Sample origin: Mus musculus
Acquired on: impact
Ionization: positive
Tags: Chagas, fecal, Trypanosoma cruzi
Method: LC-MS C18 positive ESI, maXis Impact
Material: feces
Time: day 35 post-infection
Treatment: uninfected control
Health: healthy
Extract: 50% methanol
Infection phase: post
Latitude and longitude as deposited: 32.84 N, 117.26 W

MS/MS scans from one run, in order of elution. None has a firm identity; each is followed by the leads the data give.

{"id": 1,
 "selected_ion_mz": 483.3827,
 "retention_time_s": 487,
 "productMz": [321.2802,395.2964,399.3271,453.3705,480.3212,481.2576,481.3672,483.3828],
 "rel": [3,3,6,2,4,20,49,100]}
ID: Best ion formula, uncertain: C30H52NaO3+. This scan alone may not settle the call.

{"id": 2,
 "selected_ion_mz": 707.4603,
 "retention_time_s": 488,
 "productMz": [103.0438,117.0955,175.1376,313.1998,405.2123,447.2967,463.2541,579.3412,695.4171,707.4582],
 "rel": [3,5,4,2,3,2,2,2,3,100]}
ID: Best ion formula, uncertain: C34H68NaO13+. This scan alone may not settle the call.

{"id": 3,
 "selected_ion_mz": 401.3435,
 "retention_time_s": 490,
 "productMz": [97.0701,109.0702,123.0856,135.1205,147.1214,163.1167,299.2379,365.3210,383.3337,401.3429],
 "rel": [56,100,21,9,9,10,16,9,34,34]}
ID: Mass differences fit H2O to 383.3337. Fragment formulas: 383.3337 C27H43O+, 365.3210 C27H41+, 299.2379 C21H31O+. Ion C27H45O2+, likely [M+H]+ of C27H44O2; structure open. Much of the strong signal is not assigned to this ion.

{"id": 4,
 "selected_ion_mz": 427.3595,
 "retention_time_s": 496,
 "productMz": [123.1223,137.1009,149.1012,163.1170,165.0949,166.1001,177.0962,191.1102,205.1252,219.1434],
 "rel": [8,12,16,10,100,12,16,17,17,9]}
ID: Best ion formula, uncertain: C29H47O2+. This scan alone may not settle the call. Much of the strong signal is not assigned to this ion.

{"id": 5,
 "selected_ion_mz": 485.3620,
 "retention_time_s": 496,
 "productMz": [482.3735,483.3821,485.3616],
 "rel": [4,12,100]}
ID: Composition C29H50NaO4+; not identified further. Another ion of the same compound would help confirm this.

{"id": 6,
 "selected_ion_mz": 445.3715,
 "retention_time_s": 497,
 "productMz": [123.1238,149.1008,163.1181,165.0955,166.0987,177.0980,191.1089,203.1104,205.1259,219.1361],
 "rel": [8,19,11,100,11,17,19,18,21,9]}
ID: Composition C29H49O3+; not identified further. This scan alone may not settle the call. Much of the strong signal is not assigned to this ion.

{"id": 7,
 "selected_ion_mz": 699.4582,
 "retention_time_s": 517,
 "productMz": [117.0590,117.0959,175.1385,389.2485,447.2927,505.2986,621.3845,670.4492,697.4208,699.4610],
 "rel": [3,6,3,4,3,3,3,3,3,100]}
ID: Formula: undetermined. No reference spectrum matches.

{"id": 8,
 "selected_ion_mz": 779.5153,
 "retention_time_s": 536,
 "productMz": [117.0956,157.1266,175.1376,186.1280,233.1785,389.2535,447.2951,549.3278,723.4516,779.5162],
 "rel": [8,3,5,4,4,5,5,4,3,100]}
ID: Mass differences fit C4H8 to 723.4516. Formula: undetermined. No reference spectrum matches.

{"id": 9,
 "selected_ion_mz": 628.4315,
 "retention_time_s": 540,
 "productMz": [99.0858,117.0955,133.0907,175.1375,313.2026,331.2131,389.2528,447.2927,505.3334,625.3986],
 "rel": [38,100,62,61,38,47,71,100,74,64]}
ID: Reads as siloxane background ion. This scan alone may not settle the call.

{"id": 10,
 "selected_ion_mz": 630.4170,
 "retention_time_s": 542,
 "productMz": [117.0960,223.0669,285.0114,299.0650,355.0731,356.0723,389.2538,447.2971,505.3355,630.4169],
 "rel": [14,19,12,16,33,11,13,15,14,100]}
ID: Reads as siloxane background ion.

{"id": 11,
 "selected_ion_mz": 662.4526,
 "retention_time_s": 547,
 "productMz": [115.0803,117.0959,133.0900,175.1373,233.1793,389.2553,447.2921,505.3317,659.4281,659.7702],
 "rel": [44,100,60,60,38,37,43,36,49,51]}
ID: Best ion formula, uncertain: C34H64NO11+. The call may need more than this one scan.

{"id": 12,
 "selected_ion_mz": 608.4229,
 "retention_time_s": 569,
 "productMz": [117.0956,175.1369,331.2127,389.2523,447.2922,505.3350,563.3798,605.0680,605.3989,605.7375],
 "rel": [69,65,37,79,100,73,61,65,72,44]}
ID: Formula: undetermined. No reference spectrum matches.

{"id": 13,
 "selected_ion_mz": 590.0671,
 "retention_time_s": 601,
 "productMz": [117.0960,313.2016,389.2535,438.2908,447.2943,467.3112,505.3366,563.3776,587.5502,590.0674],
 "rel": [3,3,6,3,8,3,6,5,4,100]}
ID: Reads as inorganic or metal-containing ion. This scan alone may not settle the call.

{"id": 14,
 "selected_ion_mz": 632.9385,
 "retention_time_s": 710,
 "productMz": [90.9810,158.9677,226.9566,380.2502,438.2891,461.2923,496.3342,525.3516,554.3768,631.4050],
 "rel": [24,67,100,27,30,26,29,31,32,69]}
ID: Reads as inorganic or metal-containing ion. This scan alone may not settle the call.

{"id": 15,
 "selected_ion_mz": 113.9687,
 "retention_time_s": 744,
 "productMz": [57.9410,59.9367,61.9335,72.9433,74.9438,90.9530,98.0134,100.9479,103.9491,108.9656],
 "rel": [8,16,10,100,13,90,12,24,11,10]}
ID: Reads as inorganic or metal-containing ion.

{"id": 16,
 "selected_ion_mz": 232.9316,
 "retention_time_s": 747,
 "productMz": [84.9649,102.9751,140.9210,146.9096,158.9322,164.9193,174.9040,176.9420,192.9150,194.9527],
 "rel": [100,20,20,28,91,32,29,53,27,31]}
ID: Reads as inorganic or metal-containing ion.

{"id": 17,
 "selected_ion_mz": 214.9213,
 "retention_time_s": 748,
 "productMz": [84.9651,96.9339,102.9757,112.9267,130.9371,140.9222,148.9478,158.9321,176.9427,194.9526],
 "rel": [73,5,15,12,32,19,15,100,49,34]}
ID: Reads as inorganic or metal-containing ion.

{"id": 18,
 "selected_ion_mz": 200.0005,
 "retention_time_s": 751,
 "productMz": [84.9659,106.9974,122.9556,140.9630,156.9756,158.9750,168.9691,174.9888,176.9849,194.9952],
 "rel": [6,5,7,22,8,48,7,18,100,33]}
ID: Reads as inorganic or metal-containing ion.
